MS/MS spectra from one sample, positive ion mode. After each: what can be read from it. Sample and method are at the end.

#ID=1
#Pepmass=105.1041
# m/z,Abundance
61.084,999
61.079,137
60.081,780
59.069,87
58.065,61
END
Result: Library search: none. Formula: undetermined. Fragments with one fitting formula: 60.081 C3H10N+, 58.065 C3H8N+. The spectrum may be mixed. tR 3.1 min. CE 30.

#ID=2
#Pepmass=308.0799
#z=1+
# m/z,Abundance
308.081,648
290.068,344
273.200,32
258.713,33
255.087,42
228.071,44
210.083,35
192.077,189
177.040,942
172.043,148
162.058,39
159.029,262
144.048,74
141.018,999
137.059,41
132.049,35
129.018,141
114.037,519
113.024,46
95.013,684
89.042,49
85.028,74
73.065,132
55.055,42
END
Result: Best ion formula, uncertain: C11H18NO7S+. tR 1.8 min. CE 30.
Assigned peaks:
- m/z 308.081 C11H18NO7S+ precursor
- m/z 177.040 C6H9O6+
- m/z 172.043 C7H10NO2S+
- m/z 159.029 C6H7O5+
- m/z 144.048 C6H10NOS+
- m/z 141.018 C6H5O4+
- m/z 137.059 C8H9O2+
- m/z 129.018 C5H5O4+
- m/z 114.037 C5H8NS+
- m/z 113.024 C5H5O3+
- m/z 95.013 C5H3O2+
- m/z 89.042 C4H9S+
- m/z 85.028 C4H5O2+
- m/z 73.065 C4H9O+
- m/z 55.055 C4H7+

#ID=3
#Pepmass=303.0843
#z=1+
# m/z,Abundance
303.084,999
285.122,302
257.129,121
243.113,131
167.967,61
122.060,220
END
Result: The ion is C11H20KO7+. This ion alone may not settle the call. tR 3.9 min. CE 30.

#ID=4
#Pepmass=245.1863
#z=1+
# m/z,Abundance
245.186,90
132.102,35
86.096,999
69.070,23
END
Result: Tentatively H-Leu-Ile-OH, CCC(C)C(NC(=O)C(N)CC(C)C)C(=O)O or a related isomer (C12H24N2O3, [M+H]+). tR 6.0 min. CE 30.
Assigned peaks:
- m/z 245.186 C12H25N2O3+ precursor
- m/z 86.096 C5H12N+
Possible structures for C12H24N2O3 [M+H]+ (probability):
- 0.06 Isoleucylisoleucine, CCC(C)C(N)C(=O)NC(C(=O)O)C(C)CC
- 0.05 Leucylleucine, CC(C)CC(N)C(=O)NC(CC(C)C)C(=O)O
- 0.05 H-Leu-Ile-OH, CCC(C)C(NC(=O)C(N)CC(C)C)C(=O)O
- 0.04 H-Ile-Leu-OH, CCC(C)C(N)C(=O)NC(CC(C)C)C(=O)O
- 0.80 something else

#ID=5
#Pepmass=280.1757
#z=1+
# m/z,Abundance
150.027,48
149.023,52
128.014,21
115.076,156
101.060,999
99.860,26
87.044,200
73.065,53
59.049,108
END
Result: Best ion formula, uncertain: C12H26NO6+. tR 0.9 min. CE 30.
Assigned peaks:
- m/z 115.076 C6H11O2+
- m/z 101.060 C5H9O2+
- m/z 87.044 C4H7O2+
- m/z 73.065 C4H9O+
- m/z 59.049 C3H7O+

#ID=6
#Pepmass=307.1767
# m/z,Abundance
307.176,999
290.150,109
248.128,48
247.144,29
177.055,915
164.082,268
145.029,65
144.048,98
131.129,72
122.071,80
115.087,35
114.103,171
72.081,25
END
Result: Tentatively Feruloyl agmatine, COc1cc(C=CC(=O)NCCCCNC(=N)N)ccc1O (C15H22N4O3, [M+H]+). tR 5.5 min. CE 30.
Assigned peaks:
- m/z 307.176 C15H23N4O3+ precursor
- m/z 290.150 C15H20N3O3+ (NH3 lost)
- m/z 248.128 C14H18NO3+ (CH5N3 lost)
- m/z 177.055 C10H9O3+
- m/z 164.082 C8H10N3O+
- m/z 145.029 C9H5O2+
- m/z 131.129 C5H15N4+
- m/z 122.071 C6H8N3+
- m/z 114.103 C5H12N3+
Possible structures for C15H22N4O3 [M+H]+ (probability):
- 0.57 Feruloyl agmatine, COc1cc(C=CC(=O)NCCCCNC(=N)N)ccc1O
- 0.03 COc1cc(C=CC(=O)NC(N)=NCCCCN)ccc1O
- 0.40 something else

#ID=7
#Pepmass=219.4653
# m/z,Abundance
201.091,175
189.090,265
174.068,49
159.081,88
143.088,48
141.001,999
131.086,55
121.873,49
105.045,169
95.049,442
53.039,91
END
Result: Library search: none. Formula: undetermined. tR 3.1 min. CE 30.

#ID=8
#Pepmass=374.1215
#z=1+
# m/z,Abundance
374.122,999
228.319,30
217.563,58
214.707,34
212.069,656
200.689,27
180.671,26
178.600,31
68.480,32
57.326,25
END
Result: Likely formula C14H25NO8 ([M+K]+, ion C14H25KNO8+). This ion alone may not settle the call. tR 3.9 min. CE 30.
Assigned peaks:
- m/z 374.122 C14H25KNO8+ precursor
- m/z 212.069 C8H15KNO3+

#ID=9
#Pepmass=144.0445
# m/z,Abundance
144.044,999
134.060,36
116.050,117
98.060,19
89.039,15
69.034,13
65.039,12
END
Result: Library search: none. Formula: undetermined. Mass differences fit CO to 116.050. Fragments with one fitting formula: 116.050 C8H6N+, 89.039 C7H5+, 65.039 C5H5+. tR 3.5 min. CE 30.

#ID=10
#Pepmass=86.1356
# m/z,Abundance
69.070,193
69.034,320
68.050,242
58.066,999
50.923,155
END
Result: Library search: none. Formula: undetermined. tR 5.4 min. CE 30.

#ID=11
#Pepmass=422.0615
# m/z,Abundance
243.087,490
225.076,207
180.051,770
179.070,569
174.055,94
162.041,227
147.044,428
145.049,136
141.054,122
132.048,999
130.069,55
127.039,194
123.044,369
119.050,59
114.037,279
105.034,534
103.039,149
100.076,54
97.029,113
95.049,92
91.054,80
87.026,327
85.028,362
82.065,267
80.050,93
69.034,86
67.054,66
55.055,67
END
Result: Tentatively 4-Methylthiobutyl glucosinolate, CSCCCCC(=NOS(=O)(=O)O)SC1OC(CO)C(O)C(O)C1O (C12H23NO9S3, [M+H]+). tR 5.7 min. CE 30.
Assigned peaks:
- m/z 225.076 C11H13O5+
- m/z 179.070 C10H11O3+
- m/z 174.055 C10H8NO2+
- m/z 147.044 C9H7O2+
- m/z 145.049 C6H9O4+
- m/z 141.054 C7H9O3+
- m/z 132.048 C5H10NOS+
- m/z 130.069 C6H12NS+
- m/z 127.039 C6H7O3+
- m/z 123.044 C7H7O2+
- m/z 119.050 C8H7O+
- m/z 114.037 C5H8NS+
- m/z 105.034 C7H5O+
- m/z 103.039 C4H7O3+
- m/z 100.076 C5H10NO+
- m/z 97.029 C5H5O2+
- m/z 95.049 C6H7O+
- m/z 91.054 C7H7+
- m/z 87.026 C4H7S+
- m/z 85.028 C4H5O2+
- m/z 82.065 C5H8N+
- m/z 80.050 C5H6N+
- m/z 69.034 C4H5O+
- m/z 67.054 C5H7+
- m/z 55.055 C4H7+
Possible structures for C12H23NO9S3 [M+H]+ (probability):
- 0.61 4-Methylthiobutyl glucosinolate, CSCCCCC(=NOS(=O)(=O)O)SC1OC(CO)C(O)C(O)C1O
- 0.39 something else

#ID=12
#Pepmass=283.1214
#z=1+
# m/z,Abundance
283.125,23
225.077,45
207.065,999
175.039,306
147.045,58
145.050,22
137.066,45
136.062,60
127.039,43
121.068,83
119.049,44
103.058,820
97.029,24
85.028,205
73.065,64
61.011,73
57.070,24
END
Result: Likely formula C11H22O6S ([M+H]+, ion C11H23O6S+). Much of the strong signal is not assigned to this ion. tR 2.4 min. CE 30.

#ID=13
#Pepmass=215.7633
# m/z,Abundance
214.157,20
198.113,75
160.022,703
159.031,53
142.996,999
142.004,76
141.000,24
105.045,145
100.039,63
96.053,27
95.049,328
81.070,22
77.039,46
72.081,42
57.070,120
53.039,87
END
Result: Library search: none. Formula: undetermined. tR 3.1 min. CE 30.

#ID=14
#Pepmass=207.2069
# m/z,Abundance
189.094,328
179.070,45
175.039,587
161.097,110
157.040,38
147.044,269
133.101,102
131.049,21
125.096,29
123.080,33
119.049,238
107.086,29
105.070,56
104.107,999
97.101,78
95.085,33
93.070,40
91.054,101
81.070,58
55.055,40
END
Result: The ion is C10H27N2O2+. This scan alone may not settle the call. Much of the strong signal is not assigned to this ion. tR 4.9 min. CE 30.

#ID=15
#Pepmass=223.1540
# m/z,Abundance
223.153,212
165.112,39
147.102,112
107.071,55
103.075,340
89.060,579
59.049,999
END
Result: Likely Tetraglyme, COCCOCCOCCOCCOC or a close isomer (C10H22O5, [M+H]+). Class: Organooxygen compounds. tR 1.3 min. CE 30.
Assigned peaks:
- m/z 223.153 C10H23O5+ precursor
- m/z 147.102 C7H15O3+ (C3H8O2 lost)
- m/z 107.071 C4H11O3+
- m/z 103.075 C5H11O2+
- m/z 89.060 C4H9O2+
- m/z 59.049 C3H7O+
Possible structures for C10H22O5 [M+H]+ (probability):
- 0.39 Tetraglyme, COCCOCCOCCOCCOC
- 0.04 CC(O)COC(C)COCCOCCO (in silico)
- 0.57 something else

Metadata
Organism: Arabidopsis thaliana
Acquired on: Thermo Q Exactive HF hybrid Orbitrap
Method: HILIC amide, positive mode
Material: plant tissue
Project: Arabidopsis Nit1 knockout metabolomics
